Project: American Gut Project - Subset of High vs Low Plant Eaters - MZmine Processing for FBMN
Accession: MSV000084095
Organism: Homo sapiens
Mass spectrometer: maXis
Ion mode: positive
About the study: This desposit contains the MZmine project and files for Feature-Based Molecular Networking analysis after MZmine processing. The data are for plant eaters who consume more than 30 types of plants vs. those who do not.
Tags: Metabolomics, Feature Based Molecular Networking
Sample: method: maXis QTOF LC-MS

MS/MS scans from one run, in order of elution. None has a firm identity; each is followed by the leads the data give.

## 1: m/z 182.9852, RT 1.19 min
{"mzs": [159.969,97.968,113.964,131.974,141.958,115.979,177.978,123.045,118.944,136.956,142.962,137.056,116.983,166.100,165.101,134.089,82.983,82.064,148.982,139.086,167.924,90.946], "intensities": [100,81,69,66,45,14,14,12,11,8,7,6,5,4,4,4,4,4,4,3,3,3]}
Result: Reads as inorganic or metal-containing ion.

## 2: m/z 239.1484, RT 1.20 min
{"mzs": [89.060,133.085,122.091,121.082,211.026,168.121,154.076,115.104,192.111,120.083,111.074,174.126,203.992,152.088,167.091,137.107,90.060,123.046,139.088,80.014,173.121,177.114], "intensities": [100,34,29,20,19,15,14,12,12,11,11,10,10,9,8,8,7,7,7,7,7,7], "annotation": ["C4H9O2+","C6H13O3+","","","","","","","","","","","","","C6H15O5+","","","","","","",""]}
Result: Tentatively pentaethylene glycol, OCCOCCOCCOCCOCCO or a related isomer (C10H22O6, [M+H]+).
Structure candidates for C10H22O6 [M+H]+, most likely first: pentaethylene glycol, OCCOCCOCCOCCOCCO 0.43; not listed 0.57

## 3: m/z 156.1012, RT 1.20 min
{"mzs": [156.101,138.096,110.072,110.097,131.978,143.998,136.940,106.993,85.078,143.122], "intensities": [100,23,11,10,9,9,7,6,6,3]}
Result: Ion formula probably C8H14NO2+. This scan alone may not settle the call.

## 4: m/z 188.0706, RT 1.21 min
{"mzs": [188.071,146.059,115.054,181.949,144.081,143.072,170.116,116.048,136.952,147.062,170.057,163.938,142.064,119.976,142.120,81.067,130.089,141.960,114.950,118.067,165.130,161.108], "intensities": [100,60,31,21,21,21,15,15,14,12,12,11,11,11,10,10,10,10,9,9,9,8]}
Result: The ion is C11H10NO2+.

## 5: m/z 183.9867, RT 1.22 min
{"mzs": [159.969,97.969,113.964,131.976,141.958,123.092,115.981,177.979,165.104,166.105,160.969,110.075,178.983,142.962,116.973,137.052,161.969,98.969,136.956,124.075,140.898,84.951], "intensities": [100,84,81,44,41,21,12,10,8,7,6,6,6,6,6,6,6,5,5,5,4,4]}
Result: Reads as inorganic or metal-containing ion.

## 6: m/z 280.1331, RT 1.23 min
{"mzs": [136.076,116.072,246.078,91.056,262.107,120.079,234.124,252.074,200.071,137.078,111.096,119.050,85.029,263.105,138.078,235.151,121.082,270.981,118.065,130.090,179.092,143.997], "intensities": [100,33,18,12,9,9,9,9,8,6,6,6,6,6,6,6,6,5,5,5,5,5], "annotation": ["C8H10NO+","","","","","","","","C12H10NO2+","","","","C4H5O2+","","","","","","C8H8N+","","",""]}
Result: Ion formula probably C18H18NO2+.

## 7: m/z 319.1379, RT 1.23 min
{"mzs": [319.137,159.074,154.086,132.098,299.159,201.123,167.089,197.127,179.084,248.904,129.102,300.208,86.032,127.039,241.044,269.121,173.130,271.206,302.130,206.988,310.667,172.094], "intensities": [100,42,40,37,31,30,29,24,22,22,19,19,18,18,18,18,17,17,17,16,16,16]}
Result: Small ions: 129.102 C6H13N2O+.

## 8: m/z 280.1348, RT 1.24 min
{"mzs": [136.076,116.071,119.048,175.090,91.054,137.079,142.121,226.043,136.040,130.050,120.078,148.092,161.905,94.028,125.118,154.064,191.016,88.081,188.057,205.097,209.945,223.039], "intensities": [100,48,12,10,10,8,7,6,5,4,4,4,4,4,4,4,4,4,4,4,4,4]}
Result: Small ions: 136.076 C8H10NO+, 116.071 C5H10NO2+, 91.054 C7H7+.

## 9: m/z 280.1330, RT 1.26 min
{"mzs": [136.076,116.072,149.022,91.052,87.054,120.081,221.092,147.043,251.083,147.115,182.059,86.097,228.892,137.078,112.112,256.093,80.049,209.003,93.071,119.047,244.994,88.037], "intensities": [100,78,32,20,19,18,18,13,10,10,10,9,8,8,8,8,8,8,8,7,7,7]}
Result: Small ions: 136.076 C8H10NO+, 120.081 C8H10N+, 112.112 C7H14N+, 86.097 C5H12N+, 80.049 C5H6N+.

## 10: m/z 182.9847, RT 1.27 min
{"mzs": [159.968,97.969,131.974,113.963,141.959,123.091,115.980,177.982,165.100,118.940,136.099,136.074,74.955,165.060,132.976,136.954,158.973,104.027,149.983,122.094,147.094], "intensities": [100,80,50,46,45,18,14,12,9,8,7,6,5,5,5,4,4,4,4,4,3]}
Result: Reads as inorganic or metal-containing ion.

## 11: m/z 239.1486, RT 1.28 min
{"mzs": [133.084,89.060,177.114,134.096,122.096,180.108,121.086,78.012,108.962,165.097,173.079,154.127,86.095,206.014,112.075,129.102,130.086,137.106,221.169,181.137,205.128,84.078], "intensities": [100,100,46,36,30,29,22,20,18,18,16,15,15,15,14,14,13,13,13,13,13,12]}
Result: Small ions: 129.102 C6H13N2O+, 121.086 C5H13O3+, 89.060 C4H9O2+.

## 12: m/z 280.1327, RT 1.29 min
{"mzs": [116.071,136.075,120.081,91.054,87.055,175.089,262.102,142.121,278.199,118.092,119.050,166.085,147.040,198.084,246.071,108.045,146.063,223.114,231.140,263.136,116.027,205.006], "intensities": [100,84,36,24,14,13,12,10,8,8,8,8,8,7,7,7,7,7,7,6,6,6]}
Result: Formula candidates: C18H18NO2+, score 0.72; C10H22N3O4S+, score 0.08. Top candidate: [M+H]+ of C18H17NO2. Assuming C18H18NO2+: peaks explained: 136.075 C8H10NO+, 120.081 C8H10N+, 119.050 C8H7O+, 116.071 C5H10NO2+, 108.045 C6H6NO+, 91.054 C7H7+.

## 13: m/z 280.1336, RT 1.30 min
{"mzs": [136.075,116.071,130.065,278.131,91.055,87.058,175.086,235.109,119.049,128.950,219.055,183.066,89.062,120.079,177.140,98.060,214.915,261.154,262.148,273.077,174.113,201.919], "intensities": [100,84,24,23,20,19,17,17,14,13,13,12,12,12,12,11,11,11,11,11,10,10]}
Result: Small ions: 174.113 C8H16NO3+, 130.065 C9H8N+, 116.071 C5H10NO2+, 98.060 C5H8NO+, 91.055 C7H7+.

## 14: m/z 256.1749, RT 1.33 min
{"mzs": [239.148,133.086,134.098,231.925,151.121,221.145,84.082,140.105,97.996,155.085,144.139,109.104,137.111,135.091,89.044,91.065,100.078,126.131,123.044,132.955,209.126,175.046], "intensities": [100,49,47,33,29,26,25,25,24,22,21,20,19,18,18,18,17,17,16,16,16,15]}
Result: Ion formula probably C10H26NO6+. This scan alone may not settle the call.

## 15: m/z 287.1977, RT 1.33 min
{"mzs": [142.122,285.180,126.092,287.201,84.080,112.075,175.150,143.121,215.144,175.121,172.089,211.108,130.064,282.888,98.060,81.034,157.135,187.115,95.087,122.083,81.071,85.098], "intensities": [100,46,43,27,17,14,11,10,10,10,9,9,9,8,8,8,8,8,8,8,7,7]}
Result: Small ions: 126.092 C7H12NO+, 84.080 C5H10N+, 81.034 C5H5O+.

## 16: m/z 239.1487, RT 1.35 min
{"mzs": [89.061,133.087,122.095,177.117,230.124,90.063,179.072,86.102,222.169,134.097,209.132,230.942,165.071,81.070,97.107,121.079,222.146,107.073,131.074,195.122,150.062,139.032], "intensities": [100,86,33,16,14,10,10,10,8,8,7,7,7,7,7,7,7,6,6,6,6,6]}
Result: Ion formula probably C10H23O6+. Some main peaks are unassigned, so the spectrum may be mixed.

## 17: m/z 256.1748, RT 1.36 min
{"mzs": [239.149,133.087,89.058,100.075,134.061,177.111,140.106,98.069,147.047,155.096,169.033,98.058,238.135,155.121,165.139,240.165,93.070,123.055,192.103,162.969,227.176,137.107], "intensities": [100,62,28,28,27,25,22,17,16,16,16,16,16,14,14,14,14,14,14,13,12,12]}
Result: Ion formula probably C10H26NO6+. This scan alone may not settle the call. Some main peaks are unassigned, so the spectrum may be mixed.

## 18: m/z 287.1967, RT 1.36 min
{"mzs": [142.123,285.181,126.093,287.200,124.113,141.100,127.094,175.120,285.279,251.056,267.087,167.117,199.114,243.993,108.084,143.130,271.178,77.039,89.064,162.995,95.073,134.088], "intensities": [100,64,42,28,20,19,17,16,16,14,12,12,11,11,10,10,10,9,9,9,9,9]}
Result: Ion formula probably C14H27N2O4+. This scan alone may not settle the call.

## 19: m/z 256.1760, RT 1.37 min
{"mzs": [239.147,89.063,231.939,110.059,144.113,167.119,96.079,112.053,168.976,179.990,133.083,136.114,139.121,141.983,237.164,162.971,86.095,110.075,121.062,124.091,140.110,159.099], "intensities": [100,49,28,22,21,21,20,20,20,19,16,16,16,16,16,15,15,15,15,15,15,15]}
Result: The ion is C10H26NO6+. This scan alone may not settle the call. Some main peaks are unassigned, so the spectrum may be mixed.

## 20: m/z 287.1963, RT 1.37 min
{"mzs": [142.123,287.195,285.176,126.092,124.113,271.174,156.052,154.126,107.048,84.964,143.119,152.045,237.124,267.170,98.062,137.113,174.089,84.080,144.126,167.085,85.102,111.060], "intensities": [100,30,25,23,21,14,13,11,10,9,9,9,9,9,8,8,8,8,8,8,8,8], "annotation": ["C8H16NO+","C14H27N2O4+ (precursor)","","C7H12NO+","","","","","","","C7H15N2O+","","","","","","","","","","C6H13+",""]}
Result: Ion formula probably C14H27N2O4+.

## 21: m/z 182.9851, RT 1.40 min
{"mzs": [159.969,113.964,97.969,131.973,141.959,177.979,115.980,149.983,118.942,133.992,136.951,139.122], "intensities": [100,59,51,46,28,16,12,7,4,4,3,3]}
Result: Reads as inorganic or metal-containing ion.

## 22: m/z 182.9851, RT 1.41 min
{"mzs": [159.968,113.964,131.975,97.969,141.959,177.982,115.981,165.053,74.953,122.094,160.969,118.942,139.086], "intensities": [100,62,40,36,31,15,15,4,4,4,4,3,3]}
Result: Reads as inorganic or metal-containing ion.
